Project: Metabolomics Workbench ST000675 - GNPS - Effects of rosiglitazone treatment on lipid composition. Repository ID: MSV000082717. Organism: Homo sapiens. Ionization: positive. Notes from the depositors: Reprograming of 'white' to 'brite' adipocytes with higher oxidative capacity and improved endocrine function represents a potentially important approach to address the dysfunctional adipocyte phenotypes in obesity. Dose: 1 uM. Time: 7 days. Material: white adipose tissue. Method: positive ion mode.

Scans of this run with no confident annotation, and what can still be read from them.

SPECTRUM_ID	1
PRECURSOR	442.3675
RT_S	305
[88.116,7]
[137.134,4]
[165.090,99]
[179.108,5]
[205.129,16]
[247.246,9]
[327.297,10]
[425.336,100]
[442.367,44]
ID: Tentative composition C29H48NO2+. Another ion of the same compound would help confirm this.

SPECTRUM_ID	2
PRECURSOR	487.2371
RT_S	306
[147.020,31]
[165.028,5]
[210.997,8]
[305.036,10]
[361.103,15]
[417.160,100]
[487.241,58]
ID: Ion C24H41O6P2+, likely [M+H]+ of C24H40O6P2; structure open.
Fragment ions: 147.020: C5H8O3P+; 305.036: C11H15O6P2+ loss of C13H26; 417.160: C19H31O6P2+ loss of C5H10; 487.241: C24H41O6P2+ precursor
Structure candidates for C24H40O6P2 [M+H]+, most likely first: CC(C)(C)COP1OCC2(CO1)COP(Oc1ccc(C(C)(C)C)cc1C(C)(C)C)OC2 (in silico), p=0.20; none of these, p=0.80

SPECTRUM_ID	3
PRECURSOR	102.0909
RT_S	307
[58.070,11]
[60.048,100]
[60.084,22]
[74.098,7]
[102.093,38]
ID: Tentative composition C5H12NO+.

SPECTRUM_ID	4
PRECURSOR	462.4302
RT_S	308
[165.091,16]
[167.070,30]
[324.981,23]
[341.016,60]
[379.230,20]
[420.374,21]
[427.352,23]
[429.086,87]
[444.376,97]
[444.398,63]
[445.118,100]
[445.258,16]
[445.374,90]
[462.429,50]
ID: Tentative composition C30H56NO2+. This spectrum alone may not be enough to confirm it.

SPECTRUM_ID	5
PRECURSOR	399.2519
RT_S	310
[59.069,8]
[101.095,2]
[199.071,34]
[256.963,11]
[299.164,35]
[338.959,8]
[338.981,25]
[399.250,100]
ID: Tentative composition C18H40O7P+. This scan alone may not settle the call.

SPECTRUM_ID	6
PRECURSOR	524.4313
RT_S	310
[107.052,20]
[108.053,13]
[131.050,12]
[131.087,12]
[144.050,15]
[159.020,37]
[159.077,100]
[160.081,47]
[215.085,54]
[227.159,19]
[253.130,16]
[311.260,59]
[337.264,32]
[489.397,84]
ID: Mass differences fit H2O + NH3 to 489.397. Small ions: 131.087 C10H11+. Formula: undetermined. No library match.

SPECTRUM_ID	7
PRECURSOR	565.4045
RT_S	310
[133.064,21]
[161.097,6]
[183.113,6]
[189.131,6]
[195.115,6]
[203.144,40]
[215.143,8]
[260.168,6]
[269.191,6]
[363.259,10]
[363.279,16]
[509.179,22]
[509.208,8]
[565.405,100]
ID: Tentative composition C40H53O2+.

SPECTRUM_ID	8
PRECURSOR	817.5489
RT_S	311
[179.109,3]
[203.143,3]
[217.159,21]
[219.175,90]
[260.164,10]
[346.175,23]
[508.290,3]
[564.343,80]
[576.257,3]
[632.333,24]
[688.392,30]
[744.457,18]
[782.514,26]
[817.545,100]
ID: Ion C48H73N4O7+, likely [M+NH4]+ of C48H69N3O7; structure open.
Fragment ions: 217.159: C15H21O+; 219.175: C15H23O+; 346.175: C18H24N3O4+; 564.343: C33H46N3O5+; 632.333: C36H46N3O7+ loss of C12H27N; 688.392: C40H54N3O7+ loss of C8H19N; 744.457: C44H62N3O7+ loss of C4H11N; 782.514: C48H68N3O6+ loss of H2O + NH3; 817.545: C48H73N4O7+ precursor
Structure candidates for C48H69N3O7 [M+NH4]+, most likely first: CC(C)(C)c1cc(Cn2c(=O)n(Cc3cc(C(C)(C)C)c(O)c(C(C)(C)C)c3)c(=O)n(C(O)c3cc(C(C)(C)C)c(O)c(C(C)(C)C)c3)c2=O)cc(C(C)(C)C)c1O (in silico), p=0.12; CC(C)(C)c1cc(Cn2c(=O)n(Cc3cc(C(C)(C)C)c(O)c(C(C)(C)C)c3)c(=O)n(Cc3cc(C(C)(C)C)c(O)c(C(C)(C)CO)c3)c2=O)cc(C(C)(C)C)c1O (in silico), p=0.04; none of these, p=0.84

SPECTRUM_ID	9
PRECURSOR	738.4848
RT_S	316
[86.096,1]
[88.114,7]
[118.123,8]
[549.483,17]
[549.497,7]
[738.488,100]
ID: Small ions: 118.123 C6H16NO+, 88.114 C5H14N+. Formula: undetermined. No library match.

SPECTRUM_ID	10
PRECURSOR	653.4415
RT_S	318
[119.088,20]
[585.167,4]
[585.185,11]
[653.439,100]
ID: Tentative composition C40H61O7+. Another ion of the same compound would help confirm this.

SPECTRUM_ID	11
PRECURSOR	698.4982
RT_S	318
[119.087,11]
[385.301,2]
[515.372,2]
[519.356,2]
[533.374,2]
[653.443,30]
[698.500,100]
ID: Mass differences fit C2H7N to 653.443. Small ions: 119.087 C9H11+. Ranked ion formulas (unconfirmed): C42H68NO7+ (score 0.33, explains 94%). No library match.

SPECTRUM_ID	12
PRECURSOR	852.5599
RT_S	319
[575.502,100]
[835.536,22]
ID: Ion C43H83NO13P+, likely [M+NH4]+ of C43H79O13P; structure open.
Fragment ions: 575.502: C37H67O4+; 835.536: C43H80O13P+ loss of NH3

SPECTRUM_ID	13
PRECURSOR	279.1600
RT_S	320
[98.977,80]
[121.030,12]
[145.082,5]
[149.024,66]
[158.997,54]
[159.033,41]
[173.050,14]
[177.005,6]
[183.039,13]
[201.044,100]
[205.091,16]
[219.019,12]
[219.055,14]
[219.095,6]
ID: Reads as calcium adduct ion (CaC13H28O2Na+).

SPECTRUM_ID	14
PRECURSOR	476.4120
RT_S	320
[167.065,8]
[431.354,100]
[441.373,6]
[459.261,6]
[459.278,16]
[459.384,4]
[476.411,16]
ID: Mass differences fit C2H7N to 431.354. Ranked ion formulas (unconfirmed): C30H54NO3+ (score 0.19, explains 57%). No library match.

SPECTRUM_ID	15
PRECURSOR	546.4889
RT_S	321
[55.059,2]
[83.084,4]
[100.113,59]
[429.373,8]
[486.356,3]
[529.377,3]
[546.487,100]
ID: Small ions: 100.113 C6H14N+. Ranked ion formulas (unconfirmed): C35H64NO3+ (score 0.31, explains 61%). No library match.

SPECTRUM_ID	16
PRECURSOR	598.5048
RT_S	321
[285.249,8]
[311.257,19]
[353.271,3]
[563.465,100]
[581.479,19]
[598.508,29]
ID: Ion C35H68NO6+, likely [M+NH4]+ of C35H64O6; structure open.
Fragment ions: 311.257: C19H35O3+; 563.465: C35H63O5+ loss of H2O + NH3; 581.479: C35H65O6+ loss of NH3; 598.508: C35H68NO6+ precursor

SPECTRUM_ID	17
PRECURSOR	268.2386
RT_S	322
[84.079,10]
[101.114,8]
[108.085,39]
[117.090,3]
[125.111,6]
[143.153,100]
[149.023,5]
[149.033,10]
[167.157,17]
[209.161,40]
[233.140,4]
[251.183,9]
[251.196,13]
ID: Small ions: 143.153 C8H19N2+, 84.079 C5H10N+. Formula: undetermined. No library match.

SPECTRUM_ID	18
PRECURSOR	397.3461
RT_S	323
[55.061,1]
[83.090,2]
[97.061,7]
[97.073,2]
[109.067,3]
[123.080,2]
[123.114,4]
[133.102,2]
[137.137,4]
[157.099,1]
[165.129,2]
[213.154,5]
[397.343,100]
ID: Small ions: 165.129 C11H17O+, 133.102 C10H13+. Formula: undetermined. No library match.

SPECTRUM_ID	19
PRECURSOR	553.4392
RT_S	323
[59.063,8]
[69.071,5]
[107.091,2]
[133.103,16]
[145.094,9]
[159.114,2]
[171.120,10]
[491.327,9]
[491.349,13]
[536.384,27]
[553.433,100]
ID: Small ions: 133.103 C10H13+, 69.071 C5H9+. Formula: undetermined. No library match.

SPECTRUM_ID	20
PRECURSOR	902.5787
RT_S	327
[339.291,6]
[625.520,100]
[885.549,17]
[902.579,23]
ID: Tentative composition C47H85NO13P+. This scan alone may not settle the call.
Fragment ions: 339.291: C21H39O3+; 885.549: C47H82O13P+ loss of NH3; 902.579: C47H85NO13P+ precursor

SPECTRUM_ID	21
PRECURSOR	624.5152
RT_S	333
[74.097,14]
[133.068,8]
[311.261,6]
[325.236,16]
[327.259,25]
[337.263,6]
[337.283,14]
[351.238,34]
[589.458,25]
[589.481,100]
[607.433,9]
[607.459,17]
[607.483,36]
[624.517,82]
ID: Mass differences fit H2O + NH3 to 589.481. Small ions: 74.097 C4H12N+. Ranked ion formulas (unconfirmed): C37H70NO6+ (score 0.17, explains 68%). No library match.

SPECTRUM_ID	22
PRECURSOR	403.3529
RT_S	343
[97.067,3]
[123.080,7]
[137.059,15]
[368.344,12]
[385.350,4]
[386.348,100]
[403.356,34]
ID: Ranked ion formulas (unconfirmed): C22H47N2O4+ (score 0.54, explains 75%). Top candidate: [M+H]+ of C22H46N2O4. Assuming C22H47N2O4+: fragment formulas: 137.059 C8H9O2+, 123.080 C8H11O+. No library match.

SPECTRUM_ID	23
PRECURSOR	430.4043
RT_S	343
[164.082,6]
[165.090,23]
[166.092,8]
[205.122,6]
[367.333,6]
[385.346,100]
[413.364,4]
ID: Tentative composition C29H52NO+.
Fragment ions: 385.346: C27H45O+ loss of C2H7N

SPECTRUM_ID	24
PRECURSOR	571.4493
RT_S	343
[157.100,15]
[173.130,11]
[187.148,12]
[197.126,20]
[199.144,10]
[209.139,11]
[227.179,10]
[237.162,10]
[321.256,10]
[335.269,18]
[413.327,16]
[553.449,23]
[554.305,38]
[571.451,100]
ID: Formula: undetermined. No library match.

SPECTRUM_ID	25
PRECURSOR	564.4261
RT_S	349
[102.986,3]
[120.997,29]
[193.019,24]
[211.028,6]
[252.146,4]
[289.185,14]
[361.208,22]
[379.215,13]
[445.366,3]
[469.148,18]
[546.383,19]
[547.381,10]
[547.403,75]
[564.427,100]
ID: Tentatively Propanoic acid, 3,3'-sulfonylbis-, didodecyl ester, CCCCCCCCCCCCOC(=O)CCS(=O)(=O)CCC(=O)OCCCCCCCCCCCC or a related isomer (C30H58O6S, [M+NH4]+).
Fragment ions: 102.986: C3H3O2S+; 120.997: C3H5O3S+; 211.028: C6H11O6S+; 252.146: C10H22NO6+; 289.185: C15H29O3S+; 379.215: C18H35O6S+ loss of C12H27N; 547.403: C30H59O6S+ loss of NH3; 564.427: C30H62NO6S+ precursor
Structure candidates for C30H58O6S [M+NH4]+, most likely first: Propanoic acid, 3,3'-sulfonylbis-, didodecyl ester, CCCCCCCCCCCCOC(=O)CCS(=O)(=O)CCC(=O)OCCCCCCCCCCCC, p=0.59; none of these, p=0.41

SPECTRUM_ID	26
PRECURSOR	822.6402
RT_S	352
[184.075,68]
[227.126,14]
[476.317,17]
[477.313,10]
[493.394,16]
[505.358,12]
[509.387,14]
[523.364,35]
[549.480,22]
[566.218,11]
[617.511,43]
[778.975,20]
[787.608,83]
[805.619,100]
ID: Mass differences fit NH3 to 805.619, H2O + NH3 to 787.608. Formula: undetermined. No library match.

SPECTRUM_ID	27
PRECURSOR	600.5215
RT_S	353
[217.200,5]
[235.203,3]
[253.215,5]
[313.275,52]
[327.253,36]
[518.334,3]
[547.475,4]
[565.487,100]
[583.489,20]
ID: Mass differences fit H2O + NH3 to 565.487. Formula: undetermined. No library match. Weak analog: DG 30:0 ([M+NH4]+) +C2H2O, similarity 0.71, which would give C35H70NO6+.

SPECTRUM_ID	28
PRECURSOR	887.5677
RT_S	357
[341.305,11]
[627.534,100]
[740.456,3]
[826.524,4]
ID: Tentatively the lipid PI 38:4 (C47H83O13P, [M+H]+).
Fragment ions: 341.305: C21H41O3+

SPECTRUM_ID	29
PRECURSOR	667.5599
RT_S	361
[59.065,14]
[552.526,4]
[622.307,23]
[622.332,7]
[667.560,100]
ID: Tentative composition C39H75N2O6+. Another ion of the same compound would help confirm this.
